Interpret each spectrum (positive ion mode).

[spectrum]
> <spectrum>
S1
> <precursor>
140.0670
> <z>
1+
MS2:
{51.023, 0.16} [C4H3+ (loss of CH8NNaO2)]
{53.039, 0.22} [C4H5+ (loss of CH6NNaO2)]
{65.041, 0.17}
{67.042, 0.25}
{67.052, 0.10}
{68.050, 0.25} [C4H6N+ (loss of CH5NaO2)]
{77.038, 0.41}
{78.035, 0.22}
{80.050, 1.00} [C5H6N+ (loss of H5NaO2)]
{81.056, 0.24}
{92.050, 0.14}
{94.028, 0.21}
{109.052, 0.35}
{122.059, 0.19}
Assignment: Ion C5H11NNaO2+, likely [M+Na]+ of C5H11NO2; structure open. This ion alone may not settle the call. tR 22 s.

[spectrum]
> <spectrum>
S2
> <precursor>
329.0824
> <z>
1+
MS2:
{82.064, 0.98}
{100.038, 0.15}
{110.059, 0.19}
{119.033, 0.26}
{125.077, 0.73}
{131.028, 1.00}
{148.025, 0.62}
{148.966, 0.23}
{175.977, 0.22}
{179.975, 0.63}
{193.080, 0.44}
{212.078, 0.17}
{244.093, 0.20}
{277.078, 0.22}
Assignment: Composition C12H18NaO9+; not identified further. This scan alone may not settle the call. Some main peaks are unassigned, so the spectrum may be mixed. tR 23 s.

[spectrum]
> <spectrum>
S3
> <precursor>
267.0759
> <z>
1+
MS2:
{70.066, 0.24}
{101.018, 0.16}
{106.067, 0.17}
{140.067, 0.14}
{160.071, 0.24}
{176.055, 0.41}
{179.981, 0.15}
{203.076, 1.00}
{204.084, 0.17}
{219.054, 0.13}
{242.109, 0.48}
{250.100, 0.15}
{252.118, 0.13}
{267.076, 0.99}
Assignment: Ion formula probably C10H16N2NaO3S+. This scan alone may not settle the call. tR 25 s.

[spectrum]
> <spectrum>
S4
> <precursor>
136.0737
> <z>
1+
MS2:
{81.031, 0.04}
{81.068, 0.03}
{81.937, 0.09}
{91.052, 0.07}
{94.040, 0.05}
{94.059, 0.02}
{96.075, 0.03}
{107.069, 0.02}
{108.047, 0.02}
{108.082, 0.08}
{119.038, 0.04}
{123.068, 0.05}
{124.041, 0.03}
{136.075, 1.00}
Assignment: Ion formula probably C8H10NO+. This scan alone may not settle the call. tR 26 s.

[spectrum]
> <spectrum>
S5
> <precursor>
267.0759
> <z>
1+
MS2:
{110.060, 0.07} [C6H8NO+]
{126.090, 0.04} [C7H12NO+]
{176.050, 0.07} [C8H11NNaS+ (loss of C2H5NO3)]
{203.079, 0.30} [C9H12N2NaO2+ (loss of CH4OS)]
{204.079, 0.14}
{205.093, 0.13} [C9H14N2NaO2+ (loss of CH2OS)]
{250.166, 0.02}
{267.076, 1.00} [precursor]
Assignment: Ion formula probably C10H16N2NaO3S+. This scan alone may not settle the call. tR 26 s.
Possible structures for C10H16N2O3S [M+Na]+ (probability): 0.26 Cyclo(L-Pro-OMet), C[S+]([O-])CCC1NC(=O)C2CCCN2C1=O | 0.74 none of these

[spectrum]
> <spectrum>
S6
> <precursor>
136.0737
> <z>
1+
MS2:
{51.023, 0.14} [C4H3+ (loss of C4H7NO)]
{53.038, 1.00} [C4H5+ (loss of C4H5NO)]
{54.033, 0.13} [C3H4N+ (loss of C5H6O)]
{65.012, 0.28}
{65.039, 0.29} [C5H5+ (loss of C3H5NO)]
{67.041, 0.15}
{67.055, 0.13} [C5H7+ (loss of C3H3NO)]
{68.049, 0.14} [C4H6N+ (loss of C4H4O)]
{78.034, 0.20} [C5H4N+ (loss of C3H6O)]
{79.052, 0.16}
{80.049, 0.39} [C5H6N+ (loss of C3H4O)]
{81.051, 0.15}
{93.050, 0.19}
{94.065, 0.16} [C6H8N+ (loss of C2H2O)]
Assignment: Ion formula probably C8H10NO+. This scan alone may not settle the call. tR 29 s.

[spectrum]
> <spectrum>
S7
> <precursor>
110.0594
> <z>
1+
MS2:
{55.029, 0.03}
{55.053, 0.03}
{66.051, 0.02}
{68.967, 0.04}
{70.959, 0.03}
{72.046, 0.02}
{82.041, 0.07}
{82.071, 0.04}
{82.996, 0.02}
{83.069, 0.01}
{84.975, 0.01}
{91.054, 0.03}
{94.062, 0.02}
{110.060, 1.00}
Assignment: Ion formula probably C6H8NO+. tR 31 s.

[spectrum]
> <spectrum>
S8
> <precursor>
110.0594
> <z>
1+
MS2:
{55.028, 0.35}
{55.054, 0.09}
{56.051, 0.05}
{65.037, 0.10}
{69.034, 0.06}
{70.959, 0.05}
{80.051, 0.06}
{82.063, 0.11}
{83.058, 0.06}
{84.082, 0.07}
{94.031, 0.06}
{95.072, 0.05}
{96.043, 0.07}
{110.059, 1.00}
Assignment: Ion C6H8NO+, likely [M+H]+ of C6H7NO; structure open. tR 31 s.

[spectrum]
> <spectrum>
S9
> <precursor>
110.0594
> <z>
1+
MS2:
{51.023, 0.24} [C4H3+ (loss of C2H5NO)]
{54.032, 0.49} [C3H4N+ (loss of C3H4O)]
{55.029, 1.00}
{55.932, 0.54}
{63.022, 0.48} [C5H3+ (loss of CH5NO)]
{65.037, 0.54} [C5H5+ (loss of CH3NO)]
{67.043, 0.59}
{68.012, 0.36} [C3H2NO+ (loss of C3H6)]
{76.022, 0.37}
{80.048, 0.33} [C5H6N+ (loss of CH2O)]
{83.058, 0.26}
{94.029, 0.34} [C5H4NO+ (loss of CH4)]
{95.032, 0.34}
{99.013, 0.28}
Assignment: Ion C6H8NO+, likely [M+H]+ of C6H7NO; structure open. tR 31 s.
Possible structures for C6H7NO [M+H]+ (probability): 0.08 6-Methyl-3-hydroxypyridine, Cc1ccc(O)cn1 | 0.05 1-Methyl-2-pyridone, Cn1ccccc1=O | 0.87 none of these

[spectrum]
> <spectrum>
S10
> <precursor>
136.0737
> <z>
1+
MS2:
{51.023, 0.15} [C4H3+ (loss of C4H7NO)]
{55.031, 0.18}
{65.014, 0.27}
{65.038, 0.25} [C5H5+ (loss of C3H5NO)]
{68.048, 0.11} [C4H6N+ (loss of C4H4O)]
{80.050, 0.33} [C5H6N+ (loss of C3H4O)]
{82.038, 0.14}
{91.053, 0.18} [C7H7+ (loss of CH3NO)]
{93.055, 0.17}
{94.064, 1.00} [C6H8N+ (loss of C2H2O)]
{107.070, 0.15}
{119.032, 0.11}
{122.060, 0.25} [C7H8NO+ (loss of CH2)]
{123.070, 0.16}
Assignment: Composition C8H10NO+; not identified further. This scan alone may not settle the call. tR 32 s.

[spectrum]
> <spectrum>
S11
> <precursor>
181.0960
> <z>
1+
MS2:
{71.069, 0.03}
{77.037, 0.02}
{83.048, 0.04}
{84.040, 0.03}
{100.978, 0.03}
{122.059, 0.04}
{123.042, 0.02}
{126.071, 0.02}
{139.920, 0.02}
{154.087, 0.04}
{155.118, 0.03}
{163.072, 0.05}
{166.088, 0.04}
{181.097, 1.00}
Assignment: Ion formula probably C9H13N2O2+. This scan alone may not settle the call. tR 32 s.

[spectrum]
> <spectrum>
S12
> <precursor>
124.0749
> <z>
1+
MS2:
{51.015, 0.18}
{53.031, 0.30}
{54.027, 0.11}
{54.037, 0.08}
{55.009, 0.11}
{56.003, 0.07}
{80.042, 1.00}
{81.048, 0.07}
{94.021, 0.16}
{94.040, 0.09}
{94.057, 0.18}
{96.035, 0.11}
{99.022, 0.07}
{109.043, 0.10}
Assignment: Composition C7H10NO+; not identified further. This scan alone may not settle the call. Some main peaks are unassigned, so the spectrum may be mixed. tR 34 s.

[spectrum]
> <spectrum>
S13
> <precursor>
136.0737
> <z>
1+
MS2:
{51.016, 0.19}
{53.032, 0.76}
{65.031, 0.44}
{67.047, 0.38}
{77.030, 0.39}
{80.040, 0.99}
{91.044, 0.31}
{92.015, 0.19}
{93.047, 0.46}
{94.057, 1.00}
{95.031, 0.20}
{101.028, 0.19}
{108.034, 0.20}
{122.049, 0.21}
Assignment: Ion formula probably C8H10NO+. This scan alone may not settle the call. Some main peaks are unassigned, so the spectrum may be mixed. tR 34 s.

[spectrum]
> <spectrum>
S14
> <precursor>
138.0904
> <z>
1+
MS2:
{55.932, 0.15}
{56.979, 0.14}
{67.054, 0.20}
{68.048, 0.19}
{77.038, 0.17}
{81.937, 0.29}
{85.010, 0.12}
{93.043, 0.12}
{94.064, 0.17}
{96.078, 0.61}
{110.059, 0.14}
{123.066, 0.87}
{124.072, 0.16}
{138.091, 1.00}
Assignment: Ion C8H12NO+, likely [M+H]+ of C8H11NO; structure open. Some main peaks are unassigned, so the spectrum may be mixed. tR 39 s.

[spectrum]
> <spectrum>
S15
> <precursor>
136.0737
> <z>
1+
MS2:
{56.979, 0.87}
{67.054, 0.30} [C5H7+ (loss of C3H3NO)]
{80.049, 0.34} [C5H6N+ (loss of C3H4O)]
{81.936, 0.21}
{91.055, 0.33} [C7H7+ (loss of CH3NO)]
{92.049, 0.26} [C6H6N+ (loss of C2H4O)]
{93.057, 0.17}
{94.063, 0.36}
{108.045, 0.19} [C6H6NO+ (loss of C2H4)]
{108.080, 0.20} [C7H10N+ (loss of CO)]
{110.061, 0.35} [C6H8NO+ (loss of C2H2)]
{119.035, 0.51}
{123.067, 0.34}
{136.075, 1.00} [precursor]
Assignment: Ion formula probably C8H10NO+. This scan alone may not settle the call. tR 41 s.

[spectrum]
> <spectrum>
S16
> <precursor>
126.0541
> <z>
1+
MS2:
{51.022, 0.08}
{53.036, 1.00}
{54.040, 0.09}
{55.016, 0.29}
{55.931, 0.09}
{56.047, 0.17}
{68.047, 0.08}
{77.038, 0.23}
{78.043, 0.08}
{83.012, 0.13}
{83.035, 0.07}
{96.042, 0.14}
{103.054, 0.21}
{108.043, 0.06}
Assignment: Composition C6H8NO2+; not identified further. Some main peaks are unassigned, so the spectrum may be mixed. tR 42 s.

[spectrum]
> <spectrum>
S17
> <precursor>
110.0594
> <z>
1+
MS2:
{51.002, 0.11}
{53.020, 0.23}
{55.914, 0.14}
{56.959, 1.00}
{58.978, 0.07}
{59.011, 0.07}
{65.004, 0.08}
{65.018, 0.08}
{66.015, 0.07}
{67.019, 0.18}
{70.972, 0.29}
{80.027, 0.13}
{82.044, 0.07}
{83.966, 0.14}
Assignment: Ion formula probably C6H8NO+. Some main peaks are unassigned, so the spectrum may be mixed. tR 44 s.

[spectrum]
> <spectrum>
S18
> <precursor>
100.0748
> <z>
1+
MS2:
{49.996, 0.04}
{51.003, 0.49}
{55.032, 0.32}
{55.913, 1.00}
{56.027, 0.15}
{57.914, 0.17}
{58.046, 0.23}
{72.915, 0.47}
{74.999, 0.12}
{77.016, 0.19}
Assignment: Composition C5H10NO+; not identified further. This scan alone may not settle the call. Some main peaks are unassigned, so the spectrum may be mixed. tR 45 s.

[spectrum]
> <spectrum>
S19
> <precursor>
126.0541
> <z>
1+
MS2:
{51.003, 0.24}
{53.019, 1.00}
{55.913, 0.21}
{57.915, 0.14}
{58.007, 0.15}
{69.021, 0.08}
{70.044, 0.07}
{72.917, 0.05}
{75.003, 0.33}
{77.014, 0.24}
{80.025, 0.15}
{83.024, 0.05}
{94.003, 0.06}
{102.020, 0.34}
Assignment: Ion formula probably C6H8NO2+. This scan alone may not settle the call. Some main peaks are unassigned, so the spectrum may be mixed. tR 45 s.

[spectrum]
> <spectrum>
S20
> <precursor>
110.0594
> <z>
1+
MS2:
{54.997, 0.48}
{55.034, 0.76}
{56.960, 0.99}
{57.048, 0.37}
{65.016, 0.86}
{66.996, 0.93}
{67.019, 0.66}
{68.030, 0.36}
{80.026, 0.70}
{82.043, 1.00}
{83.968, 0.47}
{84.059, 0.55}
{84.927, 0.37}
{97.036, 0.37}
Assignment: Ion formula probably C6H8NO+. Some main peaks are unassigned, so the spectrum may be mixed. tR 46 s.

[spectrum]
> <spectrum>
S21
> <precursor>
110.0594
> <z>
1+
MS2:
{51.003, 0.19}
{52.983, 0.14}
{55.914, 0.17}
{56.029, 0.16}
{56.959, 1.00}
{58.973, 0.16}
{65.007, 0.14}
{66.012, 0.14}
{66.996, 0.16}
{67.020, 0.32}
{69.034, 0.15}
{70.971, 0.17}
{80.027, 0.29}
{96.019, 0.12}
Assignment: Ion formula probably C6H8NO+. Some main peaks are unassigned, so the spectrum may be mixed. tR 46 s.

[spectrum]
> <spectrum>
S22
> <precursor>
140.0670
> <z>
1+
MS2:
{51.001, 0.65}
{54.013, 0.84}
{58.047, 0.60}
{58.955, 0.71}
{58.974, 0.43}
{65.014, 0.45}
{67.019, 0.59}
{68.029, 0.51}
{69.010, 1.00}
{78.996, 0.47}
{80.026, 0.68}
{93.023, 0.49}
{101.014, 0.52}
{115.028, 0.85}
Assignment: Ion formula probably C5H11NNaO2+. This ion alone may not settle the call. Some main peaks are unassigned, so the spectrum may be mixed. tR 47 s.

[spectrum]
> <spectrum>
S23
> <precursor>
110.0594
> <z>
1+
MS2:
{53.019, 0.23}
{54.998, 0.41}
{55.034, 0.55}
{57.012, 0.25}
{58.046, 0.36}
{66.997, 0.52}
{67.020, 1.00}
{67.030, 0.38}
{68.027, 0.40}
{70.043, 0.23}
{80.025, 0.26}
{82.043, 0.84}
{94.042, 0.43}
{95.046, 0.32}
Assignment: Ion formula probably C6H8NO+. Some main peaks are unassigned, so the spectrum may be mixed. tR 48 s.

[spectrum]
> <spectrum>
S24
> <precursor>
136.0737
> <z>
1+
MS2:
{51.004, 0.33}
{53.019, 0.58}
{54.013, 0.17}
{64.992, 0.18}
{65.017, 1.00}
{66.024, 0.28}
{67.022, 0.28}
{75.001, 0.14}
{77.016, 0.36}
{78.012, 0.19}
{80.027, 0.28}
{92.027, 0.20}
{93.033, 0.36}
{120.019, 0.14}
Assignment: Ion formula probably C8H10NO+. This scan alone may not settle the call. Some main peaks are unassigned, so the spectrum may be mixed. tR 49 s.

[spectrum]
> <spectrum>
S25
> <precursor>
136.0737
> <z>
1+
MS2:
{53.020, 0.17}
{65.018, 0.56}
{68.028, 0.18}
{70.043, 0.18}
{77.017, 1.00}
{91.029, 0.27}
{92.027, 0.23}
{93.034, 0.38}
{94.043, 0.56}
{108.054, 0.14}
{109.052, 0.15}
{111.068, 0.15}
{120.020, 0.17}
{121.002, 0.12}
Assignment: Ion formula probably C8H10NO+. This scan alone may not settle the call. Some main peaks are unassigned, so the spectrum may be mixed. tR 50 s.

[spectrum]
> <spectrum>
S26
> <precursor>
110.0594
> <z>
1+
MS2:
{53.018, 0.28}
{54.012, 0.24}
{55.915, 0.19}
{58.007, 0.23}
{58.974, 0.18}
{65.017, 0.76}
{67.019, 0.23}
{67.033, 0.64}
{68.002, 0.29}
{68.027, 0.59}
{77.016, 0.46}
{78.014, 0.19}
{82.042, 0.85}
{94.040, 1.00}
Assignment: Ion formula probably C6H8NO+. tR 51 s.

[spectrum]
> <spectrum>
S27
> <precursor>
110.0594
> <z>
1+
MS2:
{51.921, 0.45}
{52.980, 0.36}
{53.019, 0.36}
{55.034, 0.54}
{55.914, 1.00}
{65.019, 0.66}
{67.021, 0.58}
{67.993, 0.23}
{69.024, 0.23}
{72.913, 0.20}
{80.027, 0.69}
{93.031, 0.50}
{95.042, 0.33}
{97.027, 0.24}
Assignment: Ion formula probably C6H8NO+. Some main peaks are unassigned, so the spectrum may be mixed. tR 51 s.

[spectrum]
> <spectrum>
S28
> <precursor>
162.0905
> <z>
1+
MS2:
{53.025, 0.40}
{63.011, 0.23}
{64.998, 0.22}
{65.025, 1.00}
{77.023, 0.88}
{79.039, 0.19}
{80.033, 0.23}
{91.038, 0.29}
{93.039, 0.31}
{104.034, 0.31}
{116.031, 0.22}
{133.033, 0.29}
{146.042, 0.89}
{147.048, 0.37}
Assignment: Ion formula probably C10H12NO+. Some main peaks are unassigned, so the spectrum may be mixed. tR 52 s.

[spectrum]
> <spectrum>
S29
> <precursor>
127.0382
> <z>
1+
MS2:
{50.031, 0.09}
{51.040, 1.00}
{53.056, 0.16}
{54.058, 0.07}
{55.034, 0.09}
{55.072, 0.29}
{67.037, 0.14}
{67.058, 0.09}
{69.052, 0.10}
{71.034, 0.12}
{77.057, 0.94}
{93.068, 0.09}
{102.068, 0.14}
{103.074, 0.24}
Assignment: Composition C6H7O3+; not identified further. This scan alone may not settle the call. Some main peaks are unassigned, so the spectrum may be mixed. tR 54 s.

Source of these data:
Organism or sample type: Antarctic bacteria
MS platform: Agilent QTOF
Study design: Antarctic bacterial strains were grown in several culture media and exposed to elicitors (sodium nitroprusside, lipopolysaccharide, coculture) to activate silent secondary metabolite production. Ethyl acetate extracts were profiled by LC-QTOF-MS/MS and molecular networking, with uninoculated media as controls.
Treatment: untreated control
Medium: M2
Dataset: Genomic and metabolomic analysis of Antarctic bacteria revealed culture and elicitation conditions for the production of antimicrobial compounds
